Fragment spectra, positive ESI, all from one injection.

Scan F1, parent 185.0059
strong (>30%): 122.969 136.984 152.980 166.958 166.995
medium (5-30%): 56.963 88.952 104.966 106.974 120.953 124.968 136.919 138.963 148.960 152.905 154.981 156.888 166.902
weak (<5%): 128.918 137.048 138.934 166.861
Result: Reads as inorganic or metal-containing ion. (p = 0.80). Elutes at 21.8 min.

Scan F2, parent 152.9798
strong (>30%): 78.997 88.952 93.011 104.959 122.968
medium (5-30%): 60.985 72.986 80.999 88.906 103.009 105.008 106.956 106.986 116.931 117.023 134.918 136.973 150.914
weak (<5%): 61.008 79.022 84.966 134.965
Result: Reads as inorganic or metal-containing ion. (p = 0.80). Elutes at 21.9 min.

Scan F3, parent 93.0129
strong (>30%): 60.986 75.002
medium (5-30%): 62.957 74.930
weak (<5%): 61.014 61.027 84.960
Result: Losses from the precursor: H2O to 75.002, CH4O to 60.986. Formula: undetermined. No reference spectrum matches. Elutes at 21.8 min.

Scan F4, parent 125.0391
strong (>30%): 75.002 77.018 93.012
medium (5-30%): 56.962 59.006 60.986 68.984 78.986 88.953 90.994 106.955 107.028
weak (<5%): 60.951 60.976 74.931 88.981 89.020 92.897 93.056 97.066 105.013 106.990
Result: Likely aluminium adduct ion: AlC2H10O4+. (p = 0.68). Elutes at 21.4 min.

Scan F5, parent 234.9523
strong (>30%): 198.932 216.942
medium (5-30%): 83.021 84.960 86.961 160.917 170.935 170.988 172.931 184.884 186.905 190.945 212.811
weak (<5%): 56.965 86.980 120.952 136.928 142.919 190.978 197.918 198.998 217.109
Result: Reads as inorganic or metal-containing ion. This scan alone may not settle the call. (p = 0.74). Elutes at 21.8 min.

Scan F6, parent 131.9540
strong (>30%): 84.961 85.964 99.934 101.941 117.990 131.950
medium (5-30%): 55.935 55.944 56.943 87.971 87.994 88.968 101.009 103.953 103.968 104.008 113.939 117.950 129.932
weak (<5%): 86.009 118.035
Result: Reads as inorganic or metal-containing ion. (p = 0.80). Elutes at 21.5 min.

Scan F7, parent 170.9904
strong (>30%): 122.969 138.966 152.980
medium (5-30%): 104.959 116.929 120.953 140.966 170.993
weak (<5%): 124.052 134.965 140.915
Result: Reads as inorganic or metal-containing ion. (p = 0.80). Elutes at 21.5 min.

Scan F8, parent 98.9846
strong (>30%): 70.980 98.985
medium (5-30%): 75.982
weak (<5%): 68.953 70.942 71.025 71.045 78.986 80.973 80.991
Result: Reads as inorganic or metal-containing ion. (p = 0.80). Elutes at 21.8 min.

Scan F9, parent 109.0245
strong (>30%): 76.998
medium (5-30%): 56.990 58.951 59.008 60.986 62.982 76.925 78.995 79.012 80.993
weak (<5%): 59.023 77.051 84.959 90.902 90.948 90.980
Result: Losses from the precursor: C2H4 to 80.993, CH4O to 76.998, C2H6O to 62.982. Formula: undetermined. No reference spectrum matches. Elutes at 21.8 min.

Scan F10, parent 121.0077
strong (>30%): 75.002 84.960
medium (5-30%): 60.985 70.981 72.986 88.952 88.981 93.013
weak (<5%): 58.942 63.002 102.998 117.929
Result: Reads as inorganic or metal-containing ion. (p = 0.80). Elutes at 21.8 min.

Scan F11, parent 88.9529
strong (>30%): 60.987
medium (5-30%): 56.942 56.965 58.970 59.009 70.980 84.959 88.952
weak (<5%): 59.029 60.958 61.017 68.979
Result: Reads as inorganic or metal-containing ion. (p = 0.80). Elutes at 21.8 min.

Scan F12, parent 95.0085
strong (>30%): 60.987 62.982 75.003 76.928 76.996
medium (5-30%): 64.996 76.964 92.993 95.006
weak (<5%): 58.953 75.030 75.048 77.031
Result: Losses from the precursor: HF to 75.003, CH4O to 62.982. Formula: undetermined. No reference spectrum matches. Elutes at 21.4 min.

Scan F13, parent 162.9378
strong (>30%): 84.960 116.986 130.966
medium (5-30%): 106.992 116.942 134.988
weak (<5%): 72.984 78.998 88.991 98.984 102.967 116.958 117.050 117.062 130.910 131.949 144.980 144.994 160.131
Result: Reads as inorganic or metal-containing ion. (p = 0.80). Elutes at 21.4 min.

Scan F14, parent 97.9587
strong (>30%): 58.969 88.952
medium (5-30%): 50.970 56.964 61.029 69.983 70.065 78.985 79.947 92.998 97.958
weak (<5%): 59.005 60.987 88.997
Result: Reads as inorganic or metal-containing ion. (p = 0.80). Elutes at 21.9 min.

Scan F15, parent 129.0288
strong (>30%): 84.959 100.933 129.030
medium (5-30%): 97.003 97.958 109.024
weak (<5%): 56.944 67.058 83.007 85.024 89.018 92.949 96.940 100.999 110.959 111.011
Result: Reads as inorganic or metal-containing ion. (p = 0.80). Elutes at 21.6 min.

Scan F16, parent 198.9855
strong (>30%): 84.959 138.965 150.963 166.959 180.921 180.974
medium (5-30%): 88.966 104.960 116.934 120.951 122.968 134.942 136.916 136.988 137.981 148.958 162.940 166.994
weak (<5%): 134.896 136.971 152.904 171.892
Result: Reads as inorganic or metal-containing ion. (p = 0.80). Elutes at 21.8 min.

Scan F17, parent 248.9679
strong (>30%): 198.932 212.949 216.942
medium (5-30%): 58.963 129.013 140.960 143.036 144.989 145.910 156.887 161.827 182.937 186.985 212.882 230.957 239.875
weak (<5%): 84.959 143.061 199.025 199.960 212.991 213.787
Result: Reads as inorganic or metal-containing ion. (p = 0.80). Elutes at 21.4 min.

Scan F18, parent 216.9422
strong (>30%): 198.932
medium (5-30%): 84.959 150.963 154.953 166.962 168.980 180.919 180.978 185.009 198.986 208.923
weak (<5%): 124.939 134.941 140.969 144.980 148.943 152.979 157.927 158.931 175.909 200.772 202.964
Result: Reads as inorganic or metal-containing ion. This scan alone may not settle the call. (p = 0.78). Elutes at 21.9 min.

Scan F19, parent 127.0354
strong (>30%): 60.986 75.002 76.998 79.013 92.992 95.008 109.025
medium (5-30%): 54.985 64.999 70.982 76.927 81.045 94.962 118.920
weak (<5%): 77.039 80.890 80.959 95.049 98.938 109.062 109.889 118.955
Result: Likely magnesium adduct ion: MgC3H7N2O2+. (p = 0.71). Elutes at 21.8 min.

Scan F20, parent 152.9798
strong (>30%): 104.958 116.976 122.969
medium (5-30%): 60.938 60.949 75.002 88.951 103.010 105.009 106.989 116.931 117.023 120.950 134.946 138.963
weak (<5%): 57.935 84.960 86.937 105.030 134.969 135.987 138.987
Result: Reads as inorganic or metal-containing ion. This scan alone may not settle the call. (p = 0.78). Elutes at 21.3 min.

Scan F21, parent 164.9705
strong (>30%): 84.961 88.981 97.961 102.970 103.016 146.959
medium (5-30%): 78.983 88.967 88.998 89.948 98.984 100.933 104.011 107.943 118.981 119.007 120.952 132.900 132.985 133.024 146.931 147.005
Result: Reads as inorganic or metal-containing ion. (p = 0.80). Elutes at 21.5 min.

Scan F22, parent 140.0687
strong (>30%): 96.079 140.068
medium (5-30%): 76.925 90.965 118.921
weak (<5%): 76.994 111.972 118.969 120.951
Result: Likely formula C5H11NO2 ([M+Na]+, ion C5H11NNaO2+). (p = 0.70). Elutes at 21.4 min.
Ranked candidates for C5H11NO2 [M+Na]+: VALINE, CC(C)C(N)C(=O)O (0.15) | CNC(C)(C)C(=O)O (0.03) | something else (0.82)
Assigned peaks: 96.079: C4H11NNa+ (loss of CO2) | 140.068: precursor

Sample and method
Organism or sample type: Mus musculus
Mass spectrometer: 6545 Q-TOF LC/MS
Material: bronchoalveolar lavage fluid
Latitude and longitude as deposited: 40.00 N, 83.02 W
Treatment: LPS ARDS plus IL4 engineered EVs
Health: ARDS model
Extract: chloroform-methanol-water (1:3:1)
Title: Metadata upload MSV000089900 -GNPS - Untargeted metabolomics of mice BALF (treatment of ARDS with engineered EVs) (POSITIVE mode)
